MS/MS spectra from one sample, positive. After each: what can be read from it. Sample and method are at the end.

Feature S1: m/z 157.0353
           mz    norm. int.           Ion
      76.9973             6
      78.9924             4
      79.0218           100 C2H7OS+ loss of C2H6OS
      82.0064             4
      86.9923             7
      95.0096            15
     104.0154             7
     116.0100             6
Result: Composition C4H13O2S2+; not identified further. A better scan would help confirm this. (p = 0.95). RT 2.1 min.

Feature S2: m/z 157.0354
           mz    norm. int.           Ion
      79.0204           100 C2H7OS+ loss of C2H6OS
      82.0084             6
      86.0055            30
      86.9923             9
      95.0097             9
      95.9982             7
      96.0818             6
     104.0159            10
     105.0046             9
     116.0080             9
Result: Composition C4H13O2S2+; not identified further. A better scan would help confirm this. (p = 0.95). RT 2.7 min.

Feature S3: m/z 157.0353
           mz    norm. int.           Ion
      73.8545            10
      79.0211           100 C2H7OS+ loss of C2H6OS
      86.0034            17
      87.2857             5
      87.5226             8
Result: Composition C4H13O2S2+; not identified further. A better scan would help confirm this. (p = 0.95). RT 3.0 min.

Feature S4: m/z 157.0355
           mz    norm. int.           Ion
      79.0200           100 C2H7OS+ loss of C2H6OS
      86.0049            17
      86.9918            11
      95.0083            19
      96.0030            25
     104.0152            10
     109.0675             7
Result: Composition C4H13O2S2+; not identified further. A better scan would help confirm this. (p = 0.92). RT 3.3 min.

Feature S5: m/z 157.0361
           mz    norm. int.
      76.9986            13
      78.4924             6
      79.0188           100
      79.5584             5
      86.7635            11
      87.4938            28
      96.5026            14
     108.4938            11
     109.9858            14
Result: Best ion formula, uncertain: C4H13O2S2+. A better scan would help confirm this. Much of the strong signal is not assigned to this ion. RT 3.4 min.

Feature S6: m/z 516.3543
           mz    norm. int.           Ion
      71.0854            16      C5H11+
      85.1014            12      C6H13+
      87.0432            15     C4H7O2+
     103.0385            86     C4H7O3+
     121.0648            41      C8H9O+
     131.0695            26    C6H11O3+
     133.0872            19
     135.0797            36     C9H11O+
     147.0670            17    C6H11O4+
     149.0951            10    C10H13O+
     163.0997            11
     165.0896            32   C10H13O2+
     175.0969            23    C8H15O4+
     191.0912            14    C8H15O5+
     209.1181            18   C12H17O3+
     221.1145            19
     235.1180            12   C10H19O6+
     241.1449            63   C13H21O4+
     247.2046            39    C17H27O+
     271.1556            17   C14H23O5+
     291.2329            35   C19H31O2+
     309.1724            17
     327.1799            11   C17H27O6+
     335.2585             9   C21H35O3+
     373.1859           100   C18H29O8+
     374.1880            15
     499.3285            12 C27H47O8+ loss of NH3
     516.3523            52 C27H50NO8+ precursor
Result: [M+NH4]+ of C27H46O8; a weak lead is CCCCCCCCCc1ccc(OCCOCCOCCOCCOCCOCC(=O)O)cc1 or something close to it. (p = 0.52). RT 4.0 min.
Candidates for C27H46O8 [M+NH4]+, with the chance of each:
CCCCCCCCCc1ccc(OCCOCCOCCOCCOCCOCC(=O)O)cc1 0.42
CCC(C)CCC(CC)c1ccc(OCCOCCOCCOCCOCCOCC(=O)O)cc1 0.08
none of these 0.50

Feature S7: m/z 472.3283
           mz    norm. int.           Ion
      71.0857            26      C5H11+
      87.0433            14     C4H7O2+
     103.0384            56     C4H7O3+
     105.0699            24       C8H9+
     106.0691            22
     107.0882            19
     121.0638            41      C8H9O+
     131.0851            14     C10H11+
     133.0638            32      C9H9O+
     135.0777            53
     147.0635            27    C6H11O4+
     159.0687            13
     163.1084            17
     165.0930            28   C10H13O2+
     177.0878            28
     178.1358            13
     180.1115            15
     191.0910            12    C8H15O5+
     197.1181           100   C11H17O3+
     209.1165            13   C12H17O3+
     224.1275            12  C12H18NO3+
     247.2096            22
     247.2602            12
     265.1404            31
     288.7627            14
     329.1627            82   C16H25O7+
     330.1629            15
     347.1696            19
Result: [M+NH4]+ of C25H42O7; a weak lead is CCCCCCCCCc1ccc(OCCOCCOCCOCCOCC(=O)O)cc1 or something close to it. A better scan would help confirm this. (p = 0.51). RT 4.1 min.
Candidates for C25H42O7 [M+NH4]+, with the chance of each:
CCCCCCCCCc1ccc(OCCOCCOCCOCCOCC(=O)O)cc1 0.17
CCC(C)CCC(CC)c1ccc(OCCOCCOCCOCCOCC(=O)O)cc1 0.08
CCCCCCC(C)(C)c1ccc(OCCOCCOCCOCCOCC(=O)O)cc1 (in silico) 0.04
none of these 0.71

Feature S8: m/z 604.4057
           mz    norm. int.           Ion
      71.0857            10      C5H11+
      87.0429            13     C4H7O2+
      96.1140             6
     103.0393            57     C4H7O3+
     105.0436             7
     119.0851             9      C9H11+
     121.0676            14
     121.0859             8    C5H13O3+
     131.0716            17    C6H11O3+
     133.0873             7    C6H13O3+
     135.0809            19     C9H11O+
     147.0808            13    C10H11O+
     149.0987            21
     165.0918            13   C10H13O2+
     175.0952            10    C8H15O4+
     177.1172             7
     191.0934            14
     235.1232             9
     247.2057            37    C17H27O+
     248.2092             9
     291.2310            51   C19H31O2+
     292.2384            17
     329.1980             9   C17H29O6+
     335.2681            10
     461.2387            31  C22H37O10+
     587.3837            33 C31H55O10+ loss of NH3
     588.3899             8
     604.4083           100 C31H58NO10+ precursor
Result: Best ion formula, uncertain: C31H58NO10+. A better scan would help confirm this. (p = 0.80). RT 4.1 min.

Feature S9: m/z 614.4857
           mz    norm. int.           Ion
      89.0588            23     C4H9O2+
     133.0858            32    C6H13O3+
     177.1110            21    C8H17O4+
     178.1165             5
     219.1243             4   C10H19O5+
     221.1411             4
     227.1969             3
     265.1694             6
     283.1696             6   C19H23O2+
     327.2018             3
     328.2110             6  C17H30NO5+
     415.1654             4
     415.2561           100  C18H39O10+
     416.2296             3
     416.2738             4
     597.3405             2
     597.4490             4
     614.4844            31 C31H68NO10+ precursor
Result: Likely formula C31H64O10 ([M+NH4]+, ion C31H68NO10+). (p = 0.82). RT 4.4 min.
Candidates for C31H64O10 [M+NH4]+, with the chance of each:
CCCCCCCCCCCCCOCCOCCOCCOCCOCCOCCOCCOCCOCCO 0.05
CCCCCCCC(CCCCC)OCCOCCOCCOCCOCCOCCOCCOCCOCCO 0.05
CCCCCCCCCCCC(C)OCCOCCOCCOCCOCCOCCOCCOCCOCCO (in silico) 0.03
none of these 0.87

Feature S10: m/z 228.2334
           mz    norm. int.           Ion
      70.0643            39      C4H8N+
     152.0601             5
     153.0490             8
     210.2172            16
     228.2346           100 C14H30NO+ precursor
Result: Best ion formula, uncertain: C14H30NO+. (p = 0.72). RT 4.6 min.

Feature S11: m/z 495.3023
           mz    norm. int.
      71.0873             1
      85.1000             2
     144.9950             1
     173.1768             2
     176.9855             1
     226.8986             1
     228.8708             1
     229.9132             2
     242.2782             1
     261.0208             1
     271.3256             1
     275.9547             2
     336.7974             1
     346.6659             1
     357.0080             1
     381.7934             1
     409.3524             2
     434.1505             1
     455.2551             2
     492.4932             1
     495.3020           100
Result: Composition C29H45NaO3P+; not identified further. This ion alone may not settle the call. RT 5.2 min.

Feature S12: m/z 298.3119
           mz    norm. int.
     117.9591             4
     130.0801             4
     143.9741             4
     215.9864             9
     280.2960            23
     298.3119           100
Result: Best ion formula, uncertain: C19H40NO+. RT 5.4 min.

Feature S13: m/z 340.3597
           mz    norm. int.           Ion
      71.0488             6      C4H7O+
      88.0772            17    C4H10NO+
     227.1816             2
     284.2995             5
     340.3593           100 C22H46NO+ precursor
Result: Likely formula C22H45NO ([M+H]+, ion C22H46NO+). (p = 0.71). RT 5.4 min.
Candidates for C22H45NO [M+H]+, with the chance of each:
N-octadecylbutanamide, CCCCCCCCCCCCCCCCCCNC(=O)CCC 0.30
N-butyloctadecanamide, CCCCCCCCCCCCCCCCCC(=O)NCCCC 0.17
none of these 0.53

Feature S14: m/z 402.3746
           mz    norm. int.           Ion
      71.0822             1
      91.0568             2
     103.0396             3
     105.0443             1
     105.0689             1
     106.0795             4
     117.0604             4
     118.0659             2
     132.0806            21     C9H10N+
     133.0891             7
     134.0956             2
     150.0920            53    C9H12NO+
     151.0963             2
     340.3130             1
     399.4204             1
     402.3723           100 C27H48NO+ precursor
Result: Best ion formula, uncertain: C27H48NO+. A better scan would help confirm this. (p = 0.72). RT 5.8 min.
Candidates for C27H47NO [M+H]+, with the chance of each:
N-octadecyl-3-phenylpropanamide, CCCCCCCCCCCCCCCCCCNC(=O)CCc1ccccc1 0.11
CCCCCCCCCCCCCCCCCCNC(=O)c1ccc(CC)cc1 (in silico) 0.07
none of these 0.82

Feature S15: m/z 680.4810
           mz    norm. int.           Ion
     147.1158             4     C11H15+
     251.0469             5
     307.1062             2
     327.0805            18
     328.0834             4
     383.1403            35  C22H24O4P+
     384.1451             8
     385.1394             2
     438.9883             2
     439.1071             2
     439.2045            44  C26H32O4P+
     440.2108             9
     441.2124             2
     495.2652            77  C30H40O4P+
     496.2720            23
     497.2777             3
     551.3287            42  C34H48O4P+
     552.3317            16
     607.3078             3
     607.3922            59 C38H56O4P+ loss of C4H11N
     608.3907            14 C37H55NO4P+ loss of C5H12
     609.3933             3
     663.2132             2
     663.3354             2
     663.4531           100 C42H64O4P+ loss of NH3
     664.3918             1
     664.4590            42
     665.4641             3
Result: [M+NH4]+ of C42H63O4P, probably Tris(2,4-di-tert-butylphenyl)phosphate, CC(C)(C)c1ccc(OP(=O)(Oc2ccc(C(C)(C)C)cc2C(C)(C)C)Oc2ccc(C(C)(C)C)cc2C(C)(C)C)c(C(C)(C)C)c1. (p = 0.85). RT 6.8 min.
Candidates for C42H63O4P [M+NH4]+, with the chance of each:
Tris(2,4-di-tert-butylphenyl)phosphate, CC(C)(C)c1ccc(OP(=O)(Oc2ccc(C(C)(C)C)cc2C(C)(C)C)Oc2ccc(C(C)(C)C)cc2C(C)(C)C)c(C(C)(C)C)c1 0.85
none of these 0.15

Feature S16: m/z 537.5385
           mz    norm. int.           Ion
     281.2965            16   C18H37N2+
     282.2796           100   C18H36NO+
     283.2816            14
     299.3058            18  C18H39N2O+
     300.3070             4
     310.3139             1
     537.5365            15 C34H69N2O2+ precursor
Result: [M+H]+ of C34H68N2O2; a weak lead is N-[2-(hexadecanoylamino)ethyl]hexadecanamide, CCCCCCCCCCCCCCCC(=O)NCCNC(=O)CCCCCCCCCCCCCCC or something close to it. Likely class: Fatty Acyls. (p = 0.51). RT 7.1 min.
Candidates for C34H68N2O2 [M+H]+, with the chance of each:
N-[2-(hexadecanoylamino)ethyl]hexadecanamide, CCCCCCCCCCCCCCCC(=O)NCCNC(=O)CCCCCCCCCCCCCCC 0.40
none of these 0.60

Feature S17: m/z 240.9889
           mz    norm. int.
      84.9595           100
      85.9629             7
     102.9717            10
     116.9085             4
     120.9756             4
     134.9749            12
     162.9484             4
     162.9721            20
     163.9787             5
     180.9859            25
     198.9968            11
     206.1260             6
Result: Reads as inorganic or metal-containing ion. (p = 0.80). RT 7.9 min.

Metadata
Acquired on: Maxis II HD Bruker q-TOF
Sample: run type: standard
Project: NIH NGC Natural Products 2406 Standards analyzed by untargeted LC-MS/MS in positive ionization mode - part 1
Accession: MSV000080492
